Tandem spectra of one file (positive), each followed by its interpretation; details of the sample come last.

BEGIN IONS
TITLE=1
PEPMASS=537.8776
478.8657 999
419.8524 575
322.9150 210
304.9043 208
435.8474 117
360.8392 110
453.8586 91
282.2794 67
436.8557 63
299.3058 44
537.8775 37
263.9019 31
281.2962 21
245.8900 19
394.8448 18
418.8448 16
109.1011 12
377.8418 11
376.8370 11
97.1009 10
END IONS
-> Reads as inorganic or metal-containing ion. Confidence 0.80. RT = 86.1 min

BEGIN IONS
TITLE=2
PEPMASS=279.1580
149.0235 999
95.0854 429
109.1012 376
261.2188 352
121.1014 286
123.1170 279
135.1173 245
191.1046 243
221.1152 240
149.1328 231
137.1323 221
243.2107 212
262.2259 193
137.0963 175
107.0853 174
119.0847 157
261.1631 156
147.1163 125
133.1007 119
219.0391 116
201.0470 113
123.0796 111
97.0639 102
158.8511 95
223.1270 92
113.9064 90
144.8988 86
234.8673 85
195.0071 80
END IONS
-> Precursor loses C5H8O4 to 147.1163, C6H10O4 to 133.1007. By mass alone: 149.1328 C11H17+, 147.1163 C11H15+, 137.1323 C10H17+, 137.0963 C9H13O+, 135.1173 C10H15+, 133.1007 C10H13+, 123.1170 C9H15+, 121.1014 C9H13+, 109.1012 C8H13+, 107.0853 C8H11+, 95.0854 C7H11+. Ranked ion formulas (unconfirmed): C16H23O4+ 0.29. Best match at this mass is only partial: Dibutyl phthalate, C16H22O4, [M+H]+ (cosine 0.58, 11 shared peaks). RT = 86.0 min

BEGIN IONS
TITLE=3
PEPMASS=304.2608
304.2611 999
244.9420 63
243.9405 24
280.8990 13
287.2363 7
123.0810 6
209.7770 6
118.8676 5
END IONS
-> Ion formula probably C18H35NNaO+. This ion alone may not settle the call. RT = 86.2 min

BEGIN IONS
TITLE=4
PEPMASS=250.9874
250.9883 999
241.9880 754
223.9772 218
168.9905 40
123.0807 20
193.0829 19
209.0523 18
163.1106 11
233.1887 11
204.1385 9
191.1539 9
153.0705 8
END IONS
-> Reads as inorganic or metal-containing ion. Confidence 0.80. RT = 85.5 min

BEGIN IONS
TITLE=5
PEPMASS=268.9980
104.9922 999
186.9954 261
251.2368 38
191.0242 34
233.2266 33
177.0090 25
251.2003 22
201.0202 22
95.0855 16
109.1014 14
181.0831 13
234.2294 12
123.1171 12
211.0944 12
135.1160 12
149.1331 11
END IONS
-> Probably not a sample metabolite as such: salt cluster ion, C6H9O6Na4+. Confidence 0.97. RT = 85.7 min

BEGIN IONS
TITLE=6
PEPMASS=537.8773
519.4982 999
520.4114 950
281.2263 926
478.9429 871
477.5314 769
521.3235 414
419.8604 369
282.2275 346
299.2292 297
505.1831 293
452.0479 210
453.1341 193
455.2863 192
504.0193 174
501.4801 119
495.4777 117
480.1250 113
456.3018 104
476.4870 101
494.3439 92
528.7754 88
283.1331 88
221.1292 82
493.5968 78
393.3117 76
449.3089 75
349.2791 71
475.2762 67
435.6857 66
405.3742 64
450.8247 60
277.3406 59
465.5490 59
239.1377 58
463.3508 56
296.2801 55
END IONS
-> Reads as inorganic or metal-containing ion. A better scan would help confirm this. Confidence 0.78. RT = 85.0 min

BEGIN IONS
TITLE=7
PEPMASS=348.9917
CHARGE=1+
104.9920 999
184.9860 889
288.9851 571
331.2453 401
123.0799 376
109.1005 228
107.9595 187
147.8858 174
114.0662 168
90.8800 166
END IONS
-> By mass alone: 114.0662 C4H8N3O+, 109.1005 C8H13+. RT = 85.1 min

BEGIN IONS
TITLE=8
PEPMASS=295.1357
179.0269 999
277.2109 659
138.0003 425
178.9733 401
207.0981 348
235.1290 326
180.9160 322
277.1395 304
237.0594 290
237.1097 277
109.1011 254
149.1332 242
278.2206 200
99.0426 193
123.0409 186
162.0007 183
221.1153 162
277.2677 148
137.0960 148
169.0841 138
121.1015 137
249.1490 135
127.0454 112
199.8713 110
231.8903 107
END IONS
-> By mass alone: 149.1332 C11H17+, 121.1015 C9H13+, 109.1011 C8H13+. RT = 86.1 min

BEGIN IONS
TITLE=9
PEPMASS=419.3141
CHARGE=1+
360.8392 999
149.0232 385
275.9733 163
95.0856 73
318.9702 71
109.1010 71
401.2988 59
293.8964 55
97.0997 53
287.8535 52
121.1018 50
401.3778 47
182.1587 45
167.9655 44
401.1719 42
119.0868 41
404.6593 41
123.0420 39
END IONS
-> Ion formula probably C26H43O4+. A better scan would help confirm this. RT = 85.7 min

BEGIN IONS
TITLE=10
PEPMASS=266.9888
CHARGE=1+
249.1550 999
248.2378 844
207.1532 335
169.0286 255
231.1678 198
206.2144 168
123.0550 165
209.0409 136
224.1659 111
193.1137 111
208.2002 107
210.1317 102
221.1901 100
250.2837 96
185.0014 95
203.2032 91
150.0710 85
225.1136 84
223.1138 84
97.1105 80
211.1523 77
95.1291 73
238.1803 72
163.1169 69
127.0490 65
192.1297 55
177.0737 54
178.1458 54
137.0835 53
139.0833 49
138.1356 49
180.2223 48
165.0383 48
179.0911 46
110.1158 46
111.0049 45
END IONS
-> Reads as inorganic or metal-containing ion. A better scan would help confirm this. Confidence 0.78. RT = 85.2 min

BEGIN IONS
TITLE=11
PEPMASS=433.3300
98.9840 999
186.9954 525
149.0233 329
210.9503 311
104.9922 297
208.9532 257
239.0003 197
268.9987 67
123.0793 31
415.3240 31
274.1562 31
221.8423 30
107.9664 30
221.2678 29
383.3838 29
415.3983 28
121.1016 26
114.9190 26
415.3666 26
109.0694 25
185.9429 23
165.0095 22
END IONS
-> Ion formula probably C27H45O4+. A better scan would help confirm this. Some main peaks are unassigned, so the spectrum may be mixed. RT = 85.4 min

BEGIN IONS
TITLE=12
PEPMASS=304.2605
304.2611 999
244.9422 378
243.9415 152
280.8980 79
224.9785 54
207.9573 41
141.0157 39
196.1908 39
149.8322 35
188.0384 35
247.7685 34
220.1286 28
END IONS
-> Ion formula probably C18H35NNaO+. This ion alone may not settle the call. RT = 85.1 min

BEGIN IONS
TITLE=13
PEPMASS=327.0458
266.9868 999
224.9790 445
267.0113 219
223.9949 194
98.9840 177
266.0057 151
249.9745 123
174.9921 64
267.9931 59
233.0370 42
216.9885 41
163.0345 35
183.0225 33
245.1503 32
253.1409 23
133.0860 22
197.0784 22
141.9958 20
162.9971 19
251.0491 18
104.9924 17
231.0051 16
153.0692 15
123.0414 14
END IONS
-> Ion formula probably C13H15N2O4S2+. A better scan would help confirm this. RT = 86.0 min

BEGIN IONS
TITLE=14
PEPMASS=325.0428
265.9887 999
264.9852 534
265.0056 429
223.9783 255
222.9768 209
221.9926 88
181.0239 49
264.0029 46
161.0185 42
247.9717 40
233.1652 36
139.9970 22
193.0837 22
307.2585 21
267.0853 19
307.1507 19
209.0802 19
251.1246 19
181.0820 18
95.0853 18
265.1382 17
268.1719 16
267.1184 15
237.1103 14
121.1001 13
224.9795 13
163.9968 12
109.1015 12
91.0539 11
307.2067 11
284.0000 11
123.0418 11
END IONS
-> Probably not a sample metabolite as such: calcium adduct ion, CaC16H15NO2S+. Confidence 0.63. RT = 85.6 min

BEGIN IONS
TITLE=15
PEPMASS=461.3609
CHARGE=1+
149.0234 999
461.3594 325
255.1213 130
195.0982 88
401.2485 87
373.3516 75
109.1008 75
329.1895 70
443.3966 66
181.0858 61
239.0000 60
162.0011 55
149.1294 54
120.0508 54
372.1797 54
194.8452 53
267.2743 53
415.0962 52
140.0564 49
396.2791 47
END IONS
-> Ion formula probably C29H49O4+. Confidence 0.70. RT = 85.2 min.
Chance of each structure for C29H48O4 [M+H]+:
1-O-decyl 2-O-undecyl benzene-1,2-dicarboxylate, CCCCCCCCCCCOC(=O)c1ccccc1C(=O)OCCCCCCCCCC (16%)
1-O-decyl 2-O-(9-methyldecyl) benzene-1,2-dicarboxylate, CCCCCCCCCCOC(=O)c1ccccc1C(=O)OCCCCCCCCC(C)C (7%)
1-O-hexadecyl 2-O-(3-methylbutyl) benzene-1,2-dicarboxylate, CCCCCCCCCCCCCCCCOC(=O)c1ccccc1C(=O)OCCC(C)C (4%)
2-O-(8-methylnonyl) 1-O-undecyl benzene-1,2-dicarboxylate, CCCCCCCCCCCOC(=O)c1ccccc1C(=O)OCCCCCCCC(C)C (4%)
2-O-hexan-3-yl 1-O-pentadecyl benzene-1,2-dicarboxylate, CCCCCCCCCCCCCCCOC(=O)c1ccccc1C(=O)OC(CC)CCC (4%)
something else (65%)
Peak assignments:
109.1008 = C8H13+
149.0234 = C8H5O3+
181.0858 = C10H13O3+
461.3594 = precursor

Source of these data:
Organism or sample type: Homo sapiens
Acquired on: LTQ Orbitrap Velos
Preparation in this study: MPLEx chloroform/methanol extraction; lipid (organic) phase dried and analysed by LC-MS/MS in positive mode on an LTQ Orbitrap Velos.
Sample metadata: material: Calu-3 2B4 cells; time: 18 hours; method: lipidomics, positive mode; treatment: MERS-CoV expressing RFP infection
Study: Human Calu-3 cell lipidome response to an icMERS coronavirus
